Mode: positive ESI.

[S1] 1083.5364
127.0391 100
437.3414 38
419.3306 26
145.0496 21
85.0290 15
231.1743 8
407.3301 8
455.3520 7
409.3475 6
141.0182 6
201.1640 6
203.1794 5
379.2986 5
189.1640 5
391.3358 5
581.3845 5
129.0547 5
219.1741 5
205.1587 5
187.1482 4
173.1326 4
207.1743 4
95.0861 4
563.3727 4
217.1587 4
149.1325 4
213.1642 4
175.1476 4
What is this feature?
Ion formula probably C54H83O22+. Likely class: Prenol lipids. (p = 0.86). Elutes at 6.5 min.
Annotated peaks: 85.0290 C4H5O2+; 127.0391 C6H7O3+; 129.0547 C6H9O3+; 141.0182 C6H5O4+; 145.0496 C6H9O4+; 173.1326 C13H17+; 187.1482 C14H19+; 189.1640 C14H21+; 201.1640 C15H21+; 203.1794 C15H23+; 205.1587 C14H21O+; 207.1743 C14H23O+; 219.1741 C15H23O+; 231.1743 C16H23O+; 379.2986 C27H39O+; 391.3358 C29H43+; 407.3301 C29H43O+; 409.3475 C29H45O+; 419.3306 C30H43O+; 437.3414 C30H45O2+; 455.3520 C30H47O3+

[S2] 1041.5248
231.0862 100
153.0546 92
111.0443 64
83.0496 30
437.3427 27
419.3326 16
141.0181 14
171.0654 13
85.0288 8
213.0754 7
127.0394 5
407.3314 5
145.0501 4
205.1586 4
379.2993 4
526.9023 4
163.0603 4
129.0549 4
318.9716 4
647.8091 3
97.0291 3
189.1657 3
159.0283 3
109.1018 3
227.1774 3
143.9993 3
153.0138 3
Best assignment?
C52H81O21+; most likely C52H80O21 as [M+H]+. No structure assigned. (p = 0.72). Elutes at 6.6 min.
Annotated peaks: 83.0496 C5H7O+; 85.0288 C4H5O2+; 111.0443 C6H7O2+; 127.0394 C6H7O3+; 141.0181 C6H5O4+; 145.0501 C6H9O4+; 153.0546 C8H9O3+; 163.0603 C6H11O5+; 171.0654 C8H11O4+; 205.1586 C14H21O+; 213.0754 C10H13O5+; 231.0862 C10H15O6+; 379.2993 C27H39O+; 407.3314 C29H43O+; 419.3326 C30H43O+; 437.3427 C30H45O2+

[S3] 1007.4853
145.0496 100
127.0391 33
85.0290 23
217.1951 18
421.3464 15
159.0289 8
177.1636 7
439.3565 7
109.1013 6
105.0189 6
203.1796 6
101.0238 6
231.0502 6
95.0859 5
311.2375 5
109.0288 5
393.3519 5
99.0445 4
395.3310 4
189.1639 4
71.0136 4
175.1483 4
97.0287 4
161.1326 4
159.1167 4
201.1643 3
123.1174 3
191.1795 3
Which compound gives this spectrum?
C49H76NaO20+; most likely C49H76O20 as [M+Na]+. No structure assigned. Another ion of the same compound would help confirm this. (p = 0.71). Elutes at 6.0 min.
Annotated peaks: 71.0136 C3H3O2+; 85.0290 C4H5O2+; 95.0859 C7H11+; 99.0445 C5H7O2+; 101.0238 C4H5O3+; 105.0189 C3H5O4+; 109.0288 C6H5O2+; 109.1013 C8H13+; 127.0391 C6H7O3+; 145.0496 C6H9O4+; 159.0289 C6H7O5+; 175.1483 C13H19+; 177.1636 C13H21+; 189.1639 C14H21+; 203.1796 C15H23+; 217.1951 C16H25+; 231.0502 C9H11O7+; 311.2375 C22H31O+; 393.3519 C29H45+; 395.3310 C28H43O+

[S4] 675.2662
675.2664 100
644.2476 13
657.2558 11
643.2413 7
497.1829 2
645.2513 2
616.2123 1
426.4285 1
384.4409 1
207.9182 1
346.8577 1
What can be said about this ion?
Precursor loses H2O to 657.2558, CH4O to 643.2413. Formula candidates: C34H43O14+ (67% of fragment height); C35H39N4O10+ (67% of fragment height). Top candidate: [M+H]+ of C34H42O14. Assuming C34H43O14+: fragments: 657.2558 C34H41O13+, 643.2413 C33H39O13+, 497.1829 C27H29O9+. Elutes at 6.7 min.

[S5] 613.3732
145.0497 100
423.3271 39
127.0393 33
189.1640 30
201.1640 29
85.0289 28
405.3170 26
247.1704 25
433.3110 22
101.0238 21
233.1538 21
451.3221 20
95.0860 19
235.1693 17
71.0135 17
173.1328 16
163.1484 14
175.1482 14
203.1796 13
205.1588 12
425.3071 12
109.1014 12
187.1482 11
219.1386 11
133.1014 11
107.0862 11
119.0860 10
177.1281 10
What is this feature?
Ion formula probably C36H53O8+. (p = 0.77). Elutes at 6.1 min.
Annotated peaks: 71.0135 C3H3O2+; 85.0289 C4H5O2+; 95.0860 C7H11+; 101.0238 C4H5O3+; 107.0862 C8H11+; 109.1014 C8H13+; 119.0860 C9H11+; 127.0393 C6H7O3+; 133.1014 C10H13+; 145.0497 C6H9O4+; 163.1484 C12H19+; 173.1328 C13H17+; 175.1482 C13H19+; 177.1281 C12H17O+; 187.1482 C14H19+; 189.1640 C14H21+; 201.1640 C15H21+; 203.1796 C15H23+; 205.1588 C14H21O+; 219.1386 C14H19O2+; 233.1538 C15H21O2+; 235.1693 C15H23O2+; 247.1704 C16H23O2+; 405.3170 C29H41O+; 423.3271 C29H43O2+; 425.3071 C28H41O3+; 433.3110 C30H41O2+; 451.3221 C30H43O3+

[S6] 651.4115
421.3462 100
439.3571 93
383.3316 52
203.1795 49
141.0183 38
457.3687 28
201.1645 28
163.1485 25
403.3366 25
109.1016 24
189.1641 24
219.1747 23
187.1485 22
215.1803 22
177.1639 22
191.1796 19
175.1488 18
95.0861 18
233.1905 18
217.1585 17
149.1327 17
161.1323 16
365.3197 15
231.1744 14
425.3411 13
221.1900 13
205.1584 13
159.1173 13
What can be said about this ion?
[M+H]+ of C36H58O10; a weak lead is soyasapogenol A 3-O-beta-glucuronide, CC1(C)CC2C3=CCC4C5(C)CCC(OC6OC(C(=O)O)C(O)C(O)C6O)C(C)(CO)C5CCC4(C)C3(C)CCC2(C)C(O)C1O or something close to it. (p = 0.51). Elutes at 6.4 min.
Annotated peaks: 95.0861 C7H11+; 109.1016 C8H13+; 141.0183 C6H5O4+; 149.1327 C11H17+; 159.1173 C12H15+; 161.1323 C12H17+; 163.1485 C12H19+; 175.1488 C13H19+; 177.1639 C13H21+; 187.1485 C14H19+; 189.1641 C14H21+; 191.1796 C14H23+; 201.1645 C15H21+; 203.1795 C15H23+; 205.1584 C14H21O+; 215.1803 C16H23+; 217.1585 C15H21O+; 219.1747 C15H23O+; 221.1900 C15H25O+; 231.1744 C16H23O+; 233.1905 C16H25O+; 365.3197 C27H41+; 383.3316 C27H43O+; 421.3462 C30H45O+; 425.3411 C29H45O2+; 439.3571 C30H47O2+; 457.3687 C30H49O3+
Structure candidates for C36H58O10 [M+H]+, most likely first: soyasapogenol A 3-O-beta-glucuronide, CC1(C)CC2C3=CCC4C5(C)CCC(OC6OC(C(=O)O)C(O)C(O)C6O)C(C)(CO)C5CCC4(C)C3(C)CCC2(C)C(O)C1O, p=28%; something else, p=72%

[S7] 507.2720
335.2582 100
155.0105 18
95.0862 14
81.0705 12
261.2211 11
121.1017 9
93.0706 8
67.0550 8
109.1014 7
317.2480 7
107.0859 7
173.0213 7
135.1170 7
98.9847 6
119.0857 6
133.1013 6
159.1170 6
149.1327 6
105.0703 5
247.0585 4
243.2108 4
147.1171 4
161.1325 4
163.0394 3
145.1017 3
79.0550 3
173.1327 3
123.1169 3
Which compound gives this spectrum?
Likely the lipid LPG 18:3 (C24H43O9P, [M+H]+). (p = 0.89). Elutes at 6.0 min.
Annotated peaks: 67.0550 C5H7+; 81.0705 C6H9+; 93.0706 C7H9+; 95.0862 C7H11+; 98.9847 H4O4P+; 105.0703 C8H9+; 107.0859 C8H11+; 109.1014 C8H13+; 119.0857 C9H11+; 121.1017 C9H13+; 133.1013 C10H13+; 135.1170 C10H15+; 147.1171 C11H15+; 149.1327 C11H17+; 155.0105 C3H8O5P+; 159.1170 C12H15+; 173.0213 C3H10O6P+; 243.2108 C18H27+; 247.0585 C6H16O8P+; 261.2211 C18H29O+; 317.2480 C21H33O2+; 335.2582 C21H35O3+

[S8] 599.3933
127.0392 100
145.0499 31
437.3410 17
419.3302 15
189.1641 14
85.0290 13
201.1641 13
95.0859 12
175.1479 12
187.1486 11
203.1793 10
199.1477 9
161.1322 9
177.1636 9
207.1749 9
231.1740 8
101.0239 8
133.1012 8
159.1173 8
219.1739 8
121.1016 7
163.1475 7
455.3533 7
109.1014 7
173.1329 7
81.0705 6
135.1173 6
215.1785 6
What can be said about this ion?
C36H55O7+; most likely C36H54O7 as [M+H]+. No structure assigned. (p = 0.70). Elutes at 6.5 min.
Annotated peaks: 81.0705 C6H9+; 85.0290 C4H5O2+; 95.0859 C7H11+; 101.0239 C4H5O3+; 109.1014 C8H13+; 121.1016 C9H13+; 127.0392 C6H7O3+; 133.1012 C10H13+; 135.1173 C10H15+; 145.0499 C6H9O4+; 159.1173 C12H15+; 161.1322 C12H17+; 163.1475 C12H19+; 173.1329 C13H17+; 175.1479 C13H19+; 177.1636 C13H21+; 187.1486 C14H19+; 189.1641 C14H21+; 199.1477 C15H19+; 201.1641 C15H21+; 203.1793 C15H23+; 207.1749 C14H23O+; 219.1739 C15H23O+; 231.1740 C16H23O+; 419.3302 C30H43O+; 437.3410 C30H45O2+; 455.3533 C30H47O3+

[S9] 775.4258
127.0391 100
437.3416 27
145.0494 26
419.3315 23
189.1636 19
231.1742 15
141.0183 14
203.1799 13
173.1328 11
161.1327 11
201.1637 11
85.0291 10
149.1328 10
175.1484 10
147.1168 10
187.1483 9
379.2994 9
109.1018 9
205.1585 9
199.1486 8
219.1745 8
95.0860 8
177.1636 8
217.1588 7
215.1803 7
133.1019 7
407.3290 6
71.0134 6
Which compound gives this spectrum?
Ion formula probably C42H63O13+. (p = 0.79). Elutes at 6.4 min.
Annotated peaks: 71.0134 C3H3O2+; 85.0291 C4H5O2+; 95.0860 C7H11+; 109.1018 C8H13+; 127.0391 C6H7O3+; 133.1019 C10H13+; 141.0183 C6H5O4+; 145.0494 C6H9O4+; 147.1168 C11H15+; 149.1328 C11H17+; 161.1327 C12H17+; 173.1328 C13H17+; 175.1484 C13H19+; 177.1636 C13H21+; 187.1483 C14H19+; 189.1636 C14H21+; 199.1486 C15H19+; 201.1637 C15H21+; 203.1799 C15H23+; 205.1585 C14H21O+; 215.1803 C16H23+; 217.1588 C15H21O+; 219.1745 C15H23O+; 231.1742 C16H23O+; 379.2994 C27H39O+; 419.3315 C30H43O+; 437.3416 C30H45O2+

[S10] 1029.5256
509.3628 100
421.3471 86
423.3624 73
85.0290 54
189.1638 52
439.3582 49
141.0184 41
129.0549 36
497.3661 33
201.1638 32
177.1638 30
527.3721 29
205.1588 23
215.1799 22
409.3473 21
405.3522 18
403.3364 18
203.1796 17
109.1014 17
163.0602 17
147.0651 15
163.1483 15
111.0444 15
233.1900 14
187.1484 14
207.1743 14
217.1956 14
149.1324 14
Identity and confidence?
[M+H]+ of C51H80O21; probably Pisumsaponin I, CC1OC(OC2C(OC3C(OC4CCC5(C)C(CCC6(C)C5CC=C5C7CC(C)(C)CC(OC(=O)CC(=O)O)C7(C)CCC56C)C4(C)CO)OC(C(=O)O)C(O)C3O)OC(CO)C(O)C2O)C(O)C(O)C1O or a near isomer. (p = 0.76). Elutes at 6.4 min.
Annotated peaks: 85.0290 C4H5O2+; 109.1014 C8H13+; 111.0444 C6H7O2+; 129.0549 C6H9O3+; 141.0184 C6H5O4+; 147.0651 C6H11O4+; 149.1324 C11H17+; 163.0602 C6H11O5+; 163.1483 C12H19+; 177.1638 C13H21+; 187.1484 C14H19+; 189.1638 C14H21+; 201.1638 C15H21+; 203.1796 C15H23+; 205.1588 C14H21O+; 207.1743 C14H23O+; 215.1799 C16H23+; 217.1956 C16H25+; 233.1900 C16H25O+; 403.3364 C30H43+; 405.3522 C30H45+; 409.3473 C29H45O+; 421.3471 C30H45O+; 423.3624 C30H47O+; 439.3582 C30H47O2+; 509.3628 C33H49O4+

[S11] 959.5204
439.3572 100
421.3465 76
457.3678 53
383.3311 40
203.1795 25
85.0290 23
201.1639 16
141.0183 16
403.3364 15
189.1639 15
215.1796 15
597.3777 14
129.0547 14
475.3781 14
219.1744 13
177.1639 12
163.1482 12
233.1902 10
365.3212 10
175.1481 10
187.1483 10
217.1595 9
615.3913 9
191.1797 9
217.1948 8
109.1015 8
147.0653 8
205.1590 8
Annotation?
[M+H]+ of C48H78O19; a weak lead is soyasaponin A3, CC1OC(OC2C(OC3C(OC4CCC5(C)C(CCC6(C)C5CC=C5C7CC(C)(C)C(O)C(O)C7(C)CCC56C)C4(C)CO)OC(C(=O)O)C(O)C3O)OC(CO)C(O)C2O)C(O)C(O)C1O or something close to it. (p = 0.52). Elutes at 6.4 min.
Annotated peaks: 85.0290 C4H5O2+; 109.1015 C8H13+; 129.0547 C6H9O3+; 141.0183 C6H5O4+; 147.0653 C6H11O4+; 163.1482 C12H19+; 175.1481 C13H19+; 177.1639 C13H21+; 187.1483 C14H19+; 189.1639 C14H21+; 191.1797 C14H23+; 201.1639 C15H21+; 203.1795 C15H23+; 205.1590 C14H21O+; 215.1796 C16H23+; 217.1595 C15H21O+; 217.1948 C16H25+; 219.1744 C15H23O+; 233.1902 C16H25O+; 365.3212 C27H41+; 383.3311 C27H43O+; 403.3364 C30H43+; 421.3465 C30H45O+; 439.3572 C30H47O2+; 457.3678 C30H49O3+; 475.3781 C30H51O4+; 597.3777 C36H53O7+; 615.3913 C36H55O8+
Structure candidates for C48H78O19 [M+H]+, most likely first: CC1OC(OC2C(OC3C(OC4CCC5(C)C(CCC6(C)C5CC=C5C7CC(C)(CO)CC(O)C7(C)CCC56C)C4(C)CO)OC(C(=O)O)C(O)C3O)OC(CO)C(O)C2O)C(O)C(O)C1O, p=20%; soyasaponin A3, CC1OC(OC2C(OC3C(OC4CCC5(C)C(CCC6(C)C5CC=C5C7CC(C)(C)C(O)C(O)C7(C)CCC56C)C4(C)CO)OC(C(=O)O)C(O)C3O)OC(CO)C(O)C2O)C(O)C(O)C1O, p=10%; something else, p=70%

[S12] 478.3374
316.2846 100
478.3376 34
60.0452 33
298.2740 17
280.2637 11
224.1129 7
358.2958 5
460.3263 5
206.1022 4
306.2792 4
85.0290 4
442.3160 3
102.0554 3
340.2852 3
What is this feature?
Tentatively the lipid HexCer 18:0;O2 (C24H47NO8, [M+H]+). (p = 0.62). Elutes at 6.4 min.
Annotated peaks: 60.0452 C2H6NO+; 206.1022 C8H16NO5+; 224.1129 C8H18NO6+; 280.2637 C18H34NO+; 298.2740 C18H36NO2+; 316.2846 C18H38NO3+; 358.2958 C20H40NO4+; 460.3263 C24H46NO7+ loss of H2O; 478.3376 C24H48NO8+ (precursor)

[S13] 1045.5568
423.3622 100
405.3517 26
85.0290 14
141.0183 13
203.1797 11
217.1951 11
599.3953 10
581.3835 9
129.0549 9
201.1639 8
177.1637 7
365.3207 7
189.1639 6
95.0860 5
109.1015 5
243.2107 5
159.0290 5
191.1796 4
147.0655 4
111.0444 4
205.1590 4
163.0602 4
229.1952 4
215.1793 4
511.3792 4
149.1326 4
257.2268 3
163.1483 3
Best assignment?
C52H85O21+; most likely C52H84O21 as [M+H]+. No structure assigned. (p = 0.90). Elutes at 6.6 min.
Annotated peaks: 85.0290 C4H5O2+; 95.0860 C7H11+; 109.1015 C8H13+; 111.0444 C6H7O2+; 129.0549 C6H9O3+; 141.0183 C6H5O4+; 147.0655 C6H11O4+; 159.0290 C6H7O5+; 163.0602 C6H11O5+; 177.1637 C13H21+; 189.1639 C14H21+; 191.1796 C14H23+; 201.1639 C15H21+; 203.1797 C15H23+; 205.1590 C14H21O+; 217.1951 C16H25+; 243.2107 C18H27+; 365.3207 C27H41+; 405.3517 C30H45+; 423.3622 C30H47O+; 581.3835 C36H53O6+; 599.3953 C36H55O7+

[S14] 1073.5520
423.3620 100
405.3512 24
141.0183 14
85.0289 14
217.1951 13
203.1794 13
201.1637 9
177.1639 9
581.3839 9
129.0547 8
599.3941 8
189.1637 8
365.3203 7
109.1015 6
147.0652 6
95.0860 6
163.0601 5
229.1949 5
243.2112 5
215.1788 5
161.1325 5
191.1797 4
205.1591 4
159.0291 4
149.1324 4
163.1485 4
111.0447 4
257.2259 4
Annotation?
[M+H]+ of C53H84O22; probably CC1OC(OC2C(O)COC(OC3C(OC4CCC5(C)C(CCC6(C)C5CC=C5C7CC(C)(C)CCC7(C(=O)OC7OC(CO)C(O)C(O)C7O)CCC56C)C4(C)C)OC(C(=O)O)C(O)C3O)C2O)C(O)C(O)C1O or a near isomer. (p = 0.71). Elutes at 6.6 min.
Annotated peaks: 85.0289 C4H5O2+; 95.0860 C7H11+; 109.1015 C8H13+; 129.0547 C6H9O3+; 141.0183 C6H5O4+; 147.0652 C6H11O4+; 149.1324 C11H17+; 159.0291 C6H7O5+; 161.1325 C12H17+; 163.0601 C6H11O5+; 177.1639 C13H21+; 189.1637 C14H21+; 191.1797 C14H23+; 201.1637 C15H21+; 203.1794 C15H23+; 205.1591 C14H21O+; 215.1788 C16H23+; 217.1951 C16H25+; 229.1949 C17H25+; 243.2112 C18H27+; 365.3203 C27H41+; 405.3512 C30H45+; 423.3620 C30H47O+; 599.3941 C36H55O7+

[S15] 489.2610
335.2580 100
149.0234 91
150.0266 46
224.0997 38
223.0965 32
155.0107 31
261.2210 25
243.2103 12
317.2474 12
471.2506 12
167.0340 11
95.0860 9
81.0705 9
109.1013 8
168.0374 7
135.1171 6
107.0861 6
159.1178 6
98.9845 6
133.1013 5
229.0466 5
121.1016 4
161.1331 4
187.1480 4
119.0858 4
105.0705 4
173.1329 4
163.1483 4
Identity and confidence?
Ion formula probably C24H42O8P+. (p = 0.69). Elutes at 5.9 min.
Annotated peaks: 81.0705 C6H9+; 95.0860 C7H11+; 98.9845 H4O4P+; 105.0705 C8H9+; 107.0861 C8H11+; 109.1013 C8H13+; 119.0858 C9H11+; 121.1016 C9H13+; 133.1013 C10H13+; 135.1171 C10H15+; 149.0234 C8H5O3+; 155.0107 C3H8O5P+; 159.1178 C12H15+; 161.1331 C12H17+; 167.0340 C8H7O4+; 187.1480 C14H19+; 223.0965 C12H15O4+; 229.0466 C6H14O7P+; 243.2103 C18H27+; 261.2210 C18H29O+; 317.2474 C21H33O2+; 335.2580 C21H35O3+; 471.2506 C24H40O7P+ loss of H2O

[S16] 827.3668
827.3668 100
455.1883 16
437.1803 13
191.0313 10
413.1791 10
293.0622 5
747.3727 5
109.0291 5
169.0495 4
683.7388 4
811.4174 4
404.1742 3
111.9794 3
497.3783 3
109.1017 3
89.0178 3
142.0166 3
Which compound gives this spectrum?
C38H60NaO18+; most likely C38H60O18 as [M+Na]+. No structure assigned. (p = 0.82). Elutes at 6.4 min.
Annotated peaks: 109.0291 C6H5O2+; 109.1017 C8H13+; 111.9794 C4O4+•; 169.0495 C8H9O4+; 191.0313 C8H8NaO4+; 413.1791 C18H30NaO9+; 455.1883 C20H32NaO10+; 827.3668 C38H60NaO18+ (precursor)

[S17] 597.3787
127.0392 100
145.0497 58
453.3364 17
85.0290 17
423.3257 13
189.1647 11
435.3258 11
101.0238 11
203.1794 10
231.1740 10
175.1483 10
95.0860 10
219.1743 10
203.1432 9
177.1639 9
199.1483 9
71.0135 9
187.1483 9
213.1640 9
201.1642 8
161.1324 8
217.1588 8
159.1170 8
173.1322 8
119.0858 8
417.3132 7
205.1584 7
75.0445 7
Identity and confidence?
Ion formula probably C36H53O7+. (p = 0.79). Elutes at 6.4 min.
Annotated peaks: 71.0135 C3H3O2+; 75.0445 C3H7O2+; 85.0290 C4H5O2+; 95.0860 C7H11+; 101.0238 C4H5O3+; 119.0858 C9H11+; 127.0392 C6H7O3+; 145.0497 C6H9O4+; 159.1170 C12H15+; 161.1324 C12H17+; 173.1322 C13H17+; 175.1483 C13H19+; 177.1639 C13H21+; 187.1483 C14H19+; 189.1647 C14H21+; 199.1483 C15H19+; 201.1642 C15H21+; 203.1432 C14H19O+; 203.1794 C15H23+; 205.1584 C14H21O+; 213.1640 C16H21+; 217.1588 C15H21O+; 219.1743 C15H23O+; 231.1740 C16H23O+; 423.3257 C29H43O2+; 435.3258 C30H43O2+; 453.3364 C30H45O3+

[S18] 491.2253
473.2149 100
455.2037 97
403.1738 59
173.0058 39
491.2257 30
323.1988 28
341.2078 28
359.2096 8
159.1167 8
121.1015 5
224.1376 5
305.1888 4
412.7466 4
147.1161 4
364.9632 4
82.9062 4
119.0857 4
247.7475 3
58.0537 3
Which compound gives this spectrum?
C24H36NaO9+; most likely C24H36O9 as [M+Na]+. No structure assigned. (p = 0.78). Elutes at 6.3 min.
Annotated peaks: 121.1015 C9H13+; 159.1167 C12H15+; 173.0058 C4H6NaO6+; 305.1888 C20H26NaO+; 323.1988 C20H28NaO2+; 403.1738 C20H28NaO7+ loss of C4H8O2; 473.2149 C24H34NaO8+ loss of H2O; 491.2257 C24H36NaO9+ (precursor)

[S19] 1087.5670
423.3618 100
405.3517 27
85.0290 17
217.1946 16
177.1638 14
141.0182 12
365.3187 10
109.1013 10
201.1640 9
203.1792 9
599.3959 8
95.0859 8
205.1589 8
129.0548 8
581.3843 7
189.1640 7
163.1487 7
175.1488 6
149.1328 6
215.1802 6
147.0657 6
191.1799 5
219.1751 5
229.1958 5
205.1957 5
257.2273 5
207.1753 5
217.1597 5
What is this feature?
C54H87O22+; most likely C54H88O23 as [M+H-H2O]+. No structure assigned. (p = 0.90). Elutes at 6.3 min.
Annotated peaks: 85.0290 C4H5O2+; 95.0859 C7H11+; 109.1013 C8H13+; 129.0548 C6H9O3+; 141.0182 C6H5O4+; 147.0657 C6H11O4+; 149.1328 C11H17+; 163.1487 C12H19+; 175.1488 C13H19+; 177.1638 C13H21+; 189.1640 C14H21+; 191.1799 C14H23+; 201.1640 C15H21+; 203.1792 C15H23+; 205.1589 C14H21O+; 205.1957 C15H25+; 207.1753 C14H23O+; 215.1802 C16H23+; 217.1597 C15H21O+; 217.1946 C16H25+; 219.1751 C15H23O+; 229.1958 C17H25+; 257.2273 C19H29+; 405.3517 C30H45+; 423.3618 C30H47O+; 599.3959 C36H55O7+
Structure candidates for C54H88O23 [M+H-H2O]+, most likely first: Primulic acid, CC1OC(OC2C(OC3CCC4(C)C(CCC5(C)C4CC=C4C6CC(C)(C)CCC6(CO)C(O)CC45C)C3(C)C)OC(C(=O)O)C(OC3OC(COC4OC(CO)C(O)C(O)C4O)C(O)C(O)C3O)C2O)C(O)C(O)C1O, p=20%; something else, p=80%

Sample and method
Source given for the study: Viridiplantae
Mass spectrometer: Orbitrap Fusion
Study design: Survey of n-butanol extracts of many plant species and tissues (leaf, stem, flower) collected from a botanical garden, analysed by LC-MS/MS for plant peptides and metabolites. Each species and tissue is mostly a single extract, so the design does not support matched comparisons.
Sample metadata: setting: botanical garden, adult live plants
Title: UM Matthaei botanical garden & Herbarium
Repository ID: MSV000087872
